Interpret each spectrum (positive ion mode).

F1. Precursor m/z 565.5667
strong (>30%): 282.2795 [C18H36NO+] 310.3104 [C20H40NO+]
medium (5-30%): 281.2957 [C18H37N2+] 283.2845 299.3066 [C18H39N2O+] 309.3261 [C20H41N2+] 311.3146 327.3355 [C20H43N2O+] 563.3735 565.5695 [precursor]
Assignment: Likely N-[2-(hexadecanoylamino)ethyl]octadecanamide, CCCCCCCCCCCCCCCCCC(=O)NCCNC(=O)CCCCCCCCCCCCCCC or a close isomer (C36H72N2O2, [M+H]+). Likely class: Fatty Acyls. RT = 639 s.
Ranked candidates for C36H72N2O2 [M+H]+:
0.73 N-[2-(hexadecanoylamino)ethyl]octadecanamide, CCCCCCCCCCCCCCCCCC(=O)NCCNC(=O)CCCCCCCCCCCCCCC
0.27 something else

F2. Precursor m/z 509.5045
strong (>30%): 254.2488 [C16H32NO+] 282.2793 [C18H36NO+]
medium (5-30%): 226.2173 [C14H28NO+] 253.2629 [C16H33N2+] 255.2511 271.2750 [C16H35N2O+] 281.2953 [C18H37N2+] 283.2831 299.3070 [C18H39N2O+] 310.3109 [C20H40NO+]
weak (<5%): 272.2773
Assignment: [M+H]+ of C32H64N2O2; a weak lead is N-[2-(tetradecanoylamino)ethyl]hexadecanamide, CCCCCCCCCCCCCCCC(=O)NCCNC(=O)CCCCCCCCCCCCC or something close to it. Likely class: Fatty Acyls. RT = 644 s.
Ranked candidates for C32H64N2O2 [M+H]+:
0.50 N-[2-(tetradecanoylamino)ethyl]hexadecanamide, CCCCCCCCCCCCCCCC(=O)NCCNC(=O)CCCCCCCCCCCCC
0.50 something else

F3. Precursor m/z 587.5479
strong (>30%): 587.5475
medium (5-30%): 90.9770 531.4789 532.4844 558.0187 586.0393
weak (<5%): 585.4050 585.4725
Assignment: The ion is C36H72N2NaO2+. This ion alone may not settle the call. RT = 645 s

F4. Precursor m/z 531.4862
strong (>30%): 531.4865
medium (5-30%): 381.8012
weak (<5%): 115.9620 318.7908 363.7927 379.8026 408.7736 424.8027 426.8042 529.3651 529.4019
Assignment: The ion is C32H64N2NaO2+. This ion alone may not settle the call. RT = 646 s

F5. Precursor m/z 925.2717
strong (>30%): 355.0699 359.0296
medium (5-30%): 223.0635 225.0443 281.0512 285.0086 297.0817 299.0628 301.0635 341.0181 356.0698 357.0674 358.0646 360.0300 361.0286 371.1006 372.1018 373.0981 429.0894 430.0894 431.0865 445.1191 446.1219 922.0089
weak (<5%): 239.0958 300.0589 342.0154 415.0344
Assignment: Reads as siloxane background ion. RT = 658 s

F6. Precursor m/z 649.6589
strong (>30%): 166.1228 [C10H16NO+] 184.1336 [C10H18NO2+] 242.2851 [C16H36N+] 649.6614 [precursor]
medium (5-30%): 138.1272 [C9H16N+] 214.2546 243.2911 270.3157 [C18H40N+] 407.4000 [C26H51N2O+] 408.3840 [C26H50NO2+]
weak (<5%): 99.1183 185.1378 215.2574 225.0418 268.2986 [C18H38N+] 379.3692 [C24H47N2O+] 380.3440 380.3943 409.3988 435.4372 647.4600
Assignment: Best ion formula, uncertain: C42H85N2O2+. Likely class: Fatty Acyls. RT = 664 s.
Ranked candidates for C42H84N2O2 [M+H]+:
0.19 N,N'-dihexadecyldecanediamide, CCCCCCCCCCCCCCCCNC(=O)CCCCCCCCC(=O)NCCCCCCCCCCCCCCCC
0.08 N,N,N',N'-tetrakis(2-ethylhexyl)decanediamide, CCCCC(CC)CN(CC(CC)CCCC)C(=O)CCCCCCCCC(=O)N(CC(CC)CCCC)CC(CC)CCCC
0.73 something else

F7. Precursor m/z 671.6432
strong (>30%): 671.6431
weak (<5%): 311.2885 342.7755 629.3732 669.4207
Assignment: Best ion formula, uncertain: C42H84N2NaO2+. This ion alone may not settle the call. RT = 665 s

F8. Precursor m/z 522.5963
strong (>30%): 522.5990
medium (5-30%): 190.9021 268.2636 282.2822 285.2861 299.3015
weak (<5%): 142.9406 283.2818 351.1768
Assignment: Best ion formula, uncertain: C36H76N+. RT = 669 s

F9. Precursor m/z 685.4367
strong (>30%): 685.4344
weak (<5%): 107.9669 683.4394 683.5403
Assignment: The ion is C42H63NaO4P+. This ion alone may not settle the call. RT = 679 s

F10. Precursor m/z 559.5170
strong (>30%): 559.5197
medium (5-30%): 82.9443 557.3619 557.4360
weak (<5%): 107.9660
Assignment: Reads as inorganic or metal-containing ion. This scan alone may not settle the call. RT = 683 s

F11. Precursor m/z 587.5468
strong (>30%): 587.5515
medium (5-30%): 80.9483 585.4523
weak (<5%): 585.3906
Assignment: Reads as inorganic or metal-containing ion. This scan alone may not settle the call. RT = 687 s

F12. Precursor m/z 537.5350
strong (>30%): 282.2794 [C18H36NO+]
medium (5-30%): 281.2952 [C18H37N2+] 283.2826 299.3058 [C18H39N2O+]
weak (<5%): 300.3096
Assignment: [M+H]+ of C34H68N2O2; a weak lead is N-[2-(hexadecanoylamino)ethyl]hexadecanamide, CCCCCCCCCCCCCCCC(=O)NCCNC(=O)CCCCCCCCCCCCCCC or something close to it. Likely class: Fatty Acyls. RT = 697 s.
Ranked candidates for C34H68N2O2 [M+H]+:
0.68 N-[2-(hexadecanoylamino)ethyl]hexadecanamide, CCCCCCCCCCCCCCCC(=O)NCCNC(=O)CCCCCCCCCCCCCCC
0.32 something else

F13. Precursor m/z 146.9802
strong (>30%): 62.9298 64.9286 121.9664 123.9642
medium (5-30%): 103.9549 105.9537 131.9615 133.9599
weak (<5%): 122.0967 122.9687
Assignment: Reads as inorganic or metal-containing ion. RT = 698 s

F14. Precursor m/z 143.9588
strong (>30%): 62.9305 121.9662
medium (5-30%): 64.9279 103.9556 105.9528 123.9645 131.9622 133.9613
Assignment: Reads as inorganic or metal-containing ion. RT = 702 s

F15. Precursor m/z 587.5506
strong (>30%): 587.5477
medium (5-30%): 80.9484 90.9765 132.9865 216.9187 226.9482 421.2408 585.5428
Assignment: Reads as inorganic or metal-containing ion. RT = 722 s

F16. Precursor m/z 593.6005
strong (>30%): 310.3098 [C20H40NO+]
medium (5-30%): 80.9473 107.9644 196.8660 218.9137 282.2861 309.3247 311.3116 312.3141 327.3366 [C20H43N2O+] 328.3374 591.3972 593.5971 [precursor]
Assignment: Best ion formula, uncertain: C38H77N2O2+. This spectrum alone may not be enough to confirm it. RT = 723 s.
Ranked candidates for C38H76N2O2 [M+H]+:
0.39 CCCCCCCCCCCCCCCCCC(=O)NCCNC(=O)CCCCCCCCCCCCCCCCC
0.61 something else

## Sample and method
Acquired on: maXis
Run type: blank
Dataset: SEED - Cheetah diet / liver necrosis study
Keywords: cheetah, liver, diet, food, fecal
